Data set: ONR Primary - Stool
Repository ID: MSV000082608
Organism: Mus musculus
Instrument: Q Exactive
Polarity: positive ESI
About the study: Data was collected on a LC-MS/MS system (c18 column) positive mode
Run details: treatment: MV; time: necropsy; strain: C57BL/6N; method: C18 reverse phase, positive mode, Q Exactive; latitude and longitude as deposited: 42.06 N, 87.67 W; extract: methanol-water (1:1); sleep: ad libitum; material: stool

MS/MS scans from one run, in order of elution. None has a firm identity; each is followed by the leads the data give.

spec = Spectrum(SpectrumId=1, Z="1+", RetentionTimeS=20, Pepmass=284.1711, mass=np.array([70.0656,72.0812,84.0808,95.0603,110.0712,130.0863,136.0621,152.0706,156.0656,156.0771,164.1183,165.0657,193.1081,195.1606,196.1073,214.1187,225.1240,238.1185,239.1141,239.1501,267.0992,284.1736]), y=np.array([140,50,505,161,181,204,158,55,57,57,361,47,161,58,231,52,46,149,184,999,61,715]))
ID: Precursor loses CH3NO to 239.1501, C2H7N to 239.1141, C3H9NO2 to 193.1081. Tentative formulas, best first: C12H22N5O3+, score 0.74. If right, neutral C12H21N5O3, [M+H]+. Assuming C12H22N5O3+: fragments: 239.1501 C11H19N4O2+, 239.1141 C10H15N4O3+, 238.1185 C11H16N3O3+, 225.1240 C11H17N2O3+, 214.1187 C9H16N3O3+, 196.1073 C9H14N3O2+, 195.1606 C10H19N4+, 193.1081 C9H13N4O+, 165.0657 C8H9N2O2+, 164.1183 C9H14N3+, 156.0771 C6H10N3O2+, 156.0656 C7H10NO3+, 152.0706 C8H10NO2+, 136.0621 C5H6N5+, 130.0863 C6H12NO2+, 110.0712 C5H8N3+, 95.0603 C5H7N2+, 84.0808 C5H10N+, 72.0812 C4H10N+, 70.0656 C4H8N+.

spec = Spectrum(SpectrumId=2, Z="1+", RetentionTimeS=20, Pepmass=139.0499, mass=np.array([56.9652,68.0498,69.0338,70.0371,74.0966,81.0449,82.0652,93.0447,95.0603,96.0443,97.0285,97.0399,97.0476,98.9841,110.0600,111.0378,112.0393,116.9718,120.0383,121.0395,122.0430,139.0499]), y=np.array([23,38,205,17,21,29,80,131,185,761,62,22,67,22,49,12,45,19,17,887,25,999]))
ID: Tentatively Urocanic acid, O=C(O)C=Cc1cnc[nH]1 (C6H6N2O2, [M+H]+). Estimated probability 0.67.
Fragment ions: 68.0498 C4H6N+ loss of C2HNO2; 69.0338 C4H5O+ loss of C2H2N2O; 93.0447 C5H5N2+ loss of CH2O2; 95.0603 C5H7N2+ loss of CO2; 96.0443 C5H6NO+ loss of HNCO; 97.0285 C5H5O2+ loss of CH2N2; 112.0393 C5H6NO2+ loss of HCN; 121.0395 C6H5N2O+ loss of H2O; 139.0499 C6H7N2O2+ precursor
Structure candidates for C6H6N2O2 [M+H]+, most likely first: Urocanic acid, O=C(O)C=Cc1cnc[nH]1 (0.67); something else (0.33)

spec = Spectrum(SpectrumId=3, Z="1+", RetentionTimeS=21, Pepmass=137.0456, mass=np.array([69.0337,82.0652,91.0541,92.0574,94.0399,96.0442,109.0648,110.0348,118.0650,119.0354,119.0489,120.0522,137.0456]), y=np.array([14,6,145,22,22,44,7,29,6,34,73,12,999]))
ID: Ion formula C5H5N4O+; adduct and structure open.

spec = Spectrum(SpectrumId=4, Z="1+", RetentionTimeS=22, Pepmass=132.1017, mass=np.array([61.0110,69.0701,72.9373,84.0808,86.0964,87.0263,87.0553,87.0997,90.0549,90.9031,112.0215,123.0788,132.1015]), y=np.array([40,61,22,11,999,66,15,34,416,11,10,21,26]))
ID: [M+H]+ of C6H13NO2; a weak lead is Leucine, CC(C)CC(N)C(=O)O or something close to it. Class: Carboxylic acids and derivatives. Estimated probability 0.55.
Fragment ions: 69.0701 C5H9+ loss of CH5NO2; 86.0964 C5H12N+ loss of CH2O2; 90.0549 C3H8NO2+ loss of C3H6; 132.1015 C6H14NO2+ precursor
Structure candidates for C6H13NO2 [M+H]+, most likely first: Leucine, CC(C)CC(N)C(=O)O (0.55); Isoleucine, CCC(C)C(N)C(=O)O (0.06); something else (0.39)

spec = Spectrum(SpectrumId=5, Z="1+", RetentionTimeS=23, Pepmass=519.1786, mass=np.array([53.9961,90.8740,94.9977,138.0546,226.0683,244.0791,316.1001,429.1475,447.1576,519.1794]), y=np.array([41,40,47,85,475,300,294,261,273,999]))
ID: Likely (NAG)(NAM)-None, CC(=O)NC1C(OC2C(CO)OC(O)C(NC(C)=O)C2OC(C)C(=O)O)OC(CO)C(O)C1O (C19H32N2O13, [M+Na]+). Estimated probability 0.73.
Fragment ions: 94.9977 CH3O5+; 138.0546 C7H8NO2+; 226.0683 C8H13NNaO5+; 244.0791 C8H15NNaO6+; 316.1001 C11H19NNaO8+; 429.1475 C16H26N2NaO10+ loss of C3H6O3; 447.1576 C16H28N2NaO11+ loss of C3H4O2; 519.1794 C19H32N2NaO13+ precursor
Structure candidates for C19H32N2O13 [M+Na]+, most likely first: (NAG)(NAM)-None, CC(=O)NC1C(OC2C(CO)OC(O)C(NC(C)=O)C2OC(C)C(=O)O)OC(CO)C(O)C1O (0.73); CC(=O)NC(C=O)C(OC(C)C(=O)O)C(OC1OC(CO)C(O)C(O)C1NC(C)=O)C(O)CO (0.10); beta-MurNAc-(1->4)-GlcpNAc, CC(=O)NC1C(O)OC(CO)C(OC2OC(CO)C(O)C(OC(C)C(=O)O)C2NC(C)=O)C1O (0.03); something else (0.14)

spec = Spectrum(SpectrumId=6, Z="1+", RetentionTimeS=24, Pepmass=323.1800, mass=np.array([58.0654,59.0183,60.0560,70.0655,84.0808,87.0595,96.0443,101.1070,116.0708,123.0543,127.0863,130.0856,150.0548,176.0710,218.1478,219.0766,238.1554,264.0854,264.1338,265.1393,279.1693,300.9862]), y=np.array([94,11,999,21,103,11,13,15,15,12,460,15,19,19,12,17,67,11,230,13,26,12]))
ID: Best ion formula, uncertain: C14H23N6O3+. Estimated probability 0.58.
Fragment ions: 58.0654 C3H8N+; 84.0808 C5H10N+; 127.0863 C6H11N2O+; 238.1554 C12H20N3O2+ loss of C2H3N3O; 264.1338 C13H18N3O3+ loss of CH5N3

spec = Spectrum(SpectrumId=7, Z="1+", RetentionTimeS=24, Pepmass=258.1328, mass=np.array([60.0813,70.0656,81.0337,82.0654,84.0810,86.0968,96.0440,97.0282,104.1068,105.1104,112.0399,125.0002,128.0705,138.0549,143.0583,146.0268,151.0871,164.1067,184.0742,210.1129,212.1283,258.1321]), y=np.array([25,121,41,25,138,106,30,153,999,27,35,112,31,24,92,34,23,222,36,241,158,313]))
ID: Best ion formula, uncertain: C12H20NO5+. A better scan would help confirm this. Estimated probability 0.72.
Fragment ions: 70.0656 C4H8N+; 81.0337 C5H5O+; 84.0810 C5H10N+; 86.0968 C5H12N+; 97.0282 C5H5O2+; 104.1068 C5H14NO+; 164.1067 C10H14NO+ loss of C2H6O4; 210.1129 C11H16NO3+ loss of CH4O2; 212.1283 C11H18NO3+ loss of CH2O2; 258.1321 C12H20NO5+ precursor

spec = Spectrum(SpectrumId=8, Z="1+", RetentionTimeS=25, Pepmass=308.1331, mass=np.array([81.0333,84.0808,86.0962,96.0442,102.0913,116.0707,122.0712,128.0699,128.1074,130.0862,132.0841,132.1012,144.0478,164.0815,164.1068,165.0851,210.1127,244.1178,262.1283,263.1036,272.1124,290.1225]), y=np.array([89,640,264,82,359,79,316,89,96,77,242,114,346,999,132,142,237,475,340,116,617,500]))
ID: Ion C12H22NO8+, likely [M+H]+ of C12H21NO8; structure open. Estimated probability 0.91.
Fragment ions: 81.0333 C5H5O+; 84.0808 C5H10N+; 86.0962 C5H12N+; 96.0442 C5H6NO+; 102.0913 C5H12NO+; 116.0707 C5H10NO2+; 128.0699 C6H10NO2+; 128.1074 C7H14NO+; 130.0862 C6H12NO2+; 132.1012 C6H14NO2+; 164.1068 C10H14NO+; 210.1127 C11H16NO3+ loss of CH6O5; 244.1178 C11H18NO5+ loss of CH2O2 + H2O; 262.1283 C11H20NO6+ loss of CH2O2; 272.1124 C12H18NO6+ loss of 2 H2O; 290.1225 C12H20NO7+ loss of H2O

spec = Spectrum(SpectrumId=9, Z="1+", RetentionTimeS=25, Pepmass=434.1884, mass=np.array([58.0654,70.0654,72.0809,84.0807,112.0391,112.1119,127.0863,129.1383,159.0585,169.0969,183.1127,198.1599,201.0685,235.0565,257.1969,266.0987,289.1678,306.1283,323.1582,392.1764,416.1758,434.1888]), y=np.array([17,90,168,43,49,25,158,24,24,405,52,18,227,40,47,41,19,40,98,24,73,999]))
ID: Ion C17H32N5O4S2+, likely [M+H]+ of C17H31N5O4S2; structure open. Class: Carboxylic acids and derivatives. Estimated probability 0.86.
Fragment ions: 58.0654 C3H8N+; 70.0654 C4H8N+; 72.0809 C4H10N+; 84.0807 C5H10N+; 112.0391 C5H6NO2+; 112.1119 C7H14N+; 127.0863 C6H11N2O+; 129.1383 C7H17N2+; 159.0585 C6H11N2OS+; 169.0969 C8H13N2O2+; 183.1127 C9H15N2O2+; 198.1599 C10H20N3O+; 201.0685 C8H13N2O2S+; 257.1969 C12H25N4O2+; 266.0987 C9H20N3O2S2+; 289.1678 C12H25N4O2S+; 392.1764 C15H30N5O3S2+ loss of C2H2O; 434.1888 C17H32N5O4S2+ precursor

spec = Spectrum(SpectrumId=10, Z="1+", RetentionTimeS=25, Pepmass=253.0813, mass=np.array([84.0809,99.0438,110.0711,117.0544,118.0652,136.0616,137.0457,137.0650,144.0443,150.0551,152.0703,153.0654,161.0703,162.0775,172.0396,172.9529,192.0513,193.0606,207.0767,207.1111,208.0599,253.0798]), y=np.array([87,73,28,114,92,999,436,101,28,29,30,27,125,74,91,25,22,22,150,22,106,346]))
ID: Ion formula C11H13N2O5+; adduct and structure open. A better scan would help confirm this.

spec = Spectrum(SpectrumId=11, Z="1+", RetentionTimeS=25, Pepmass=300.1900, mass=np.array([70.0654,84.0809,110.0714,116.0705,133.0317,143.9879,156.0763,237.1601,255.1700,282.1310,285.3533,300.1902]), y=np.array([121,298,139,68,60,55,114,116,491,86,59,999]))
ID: Best ion formula, uncertain: C14H26N3O4+. A better scan would help confirm this. Estimated probability 0.62.
Fragment ions: 70.0654 C4H8N+; 84.0809 C5H10N+; 110.0714 C5H8N3+; 116.0705 C5H10NO2+; 156.0763 C6H10N3O2+; 237.1601 C13H21N2O2+ loss of CH5NO2; 255.1700 C13H23N2O3+ loss of CH3NO; 300.1902 C14H26N3O4+ precursor

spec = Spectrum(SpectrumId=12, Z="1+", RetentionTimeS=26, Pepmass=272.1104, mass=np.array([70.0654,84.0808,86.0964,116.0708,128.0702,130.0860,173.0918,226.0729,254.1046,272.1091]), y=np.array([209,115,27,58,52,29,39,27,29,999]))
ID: Best ion formula, uncertain: C10H19NNaO6+. This ion alone may not settle the call. Estimated probability 0.82.
Fragment ions: 70.0654 C4H8N+; 84.0808 C5H10N+; 86.0964 C5H12N+; 116.0708 C5H10NO2+; 128.0702 C6H10NO2+; 130.0860 C6H12NO2+; 272.1091 C10H19NNaO6+ precursor

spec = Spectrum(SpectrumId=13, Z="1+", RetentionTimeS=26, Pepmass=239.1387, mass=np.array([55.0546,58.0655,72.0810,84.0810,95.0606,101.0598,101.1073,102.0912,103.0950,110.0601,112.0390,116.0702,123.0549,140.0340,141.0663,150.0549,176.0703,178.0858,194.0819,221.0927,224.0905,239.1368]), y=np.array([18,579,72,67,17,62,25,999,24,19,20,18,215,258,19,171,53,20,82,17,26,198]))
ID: Ion formula C12H19N2O3+; adduct and structure open. A better scan would help confirm this. Estimated probability 0.97.
Fragment ions: 58.0655 C3H8N+; 72.0810 C4H10N+; 84.0810 C5H10N+; 101.0598 C5H9O2+; 102.0912 C5H12NO+; 123.0549 C6H7N2O+; 140.0340 C6H6NO3+ loss of C6H13N; 150.0549 C8H8NO2+ loss of C4H11NO; 176.0703 C10H10NO2+ loss of C2H9NO; 194.0819 C10H12NO3+ loss of C2H7N; 239.1368 C12H19N2O3+ precursor

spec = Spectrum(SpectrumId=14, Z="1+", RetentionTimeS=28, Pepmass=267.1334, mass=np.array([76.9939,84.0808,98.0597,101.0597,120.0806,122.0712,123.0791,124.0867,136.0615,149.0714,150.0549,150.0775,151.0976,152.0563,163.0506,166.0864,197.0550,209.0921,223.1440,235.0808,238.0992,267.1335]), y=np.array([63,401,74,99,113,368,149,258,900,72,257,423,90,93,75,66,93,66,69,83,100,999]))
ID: Best ion formula, uncertain: C13H19N2O4+. A better scan would help confirm this.

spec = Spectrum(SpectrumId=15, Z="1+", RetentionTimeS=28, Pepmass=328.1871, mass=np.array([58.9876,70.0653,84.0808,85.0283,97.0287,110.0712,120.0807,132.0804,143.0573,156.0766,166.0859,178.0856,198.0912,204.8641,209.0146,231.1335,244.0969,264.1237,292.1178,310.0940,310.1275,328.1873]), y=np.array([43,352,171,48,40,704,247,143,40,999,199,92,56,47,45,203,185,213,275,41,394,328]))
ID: Ion C15H26N3O5+, likely [M+H]+ of C15H25N3O5; structure open. Class: Carboxylic acids and derivatives. A better scan would help confirm this. Estimated probability 0.89.
Fragment ions: 70.0653 C4H8N+; 84.0808 C5H10N+; 85.0283 C4H5O2+; 97.0287 C5H5O2+; 110.0712 C5H8N3+; 120.0807 C8H10N+; 132.0804 C9H10N+; 156.0766 C6H10N3O2+; 166.0859 C9H12NO2+; 178.0856 C10H12NO2+; 198.0912 C13H12NO+; 231.1335 C10H19N2O4+ loss of C5H7NO; 264.1237 C14H18NO4+ loss of CH8N2O; 328.1873 C15H26N3O5+ precursor
Structure candidates for C15H25N3O5 [M+H]+, most likely first: CC(C)C(NC(=O)C1CC(O)CN1C(=O)C1CCCN1)C(=O)O (in silico) (0.16); something else (0.84)
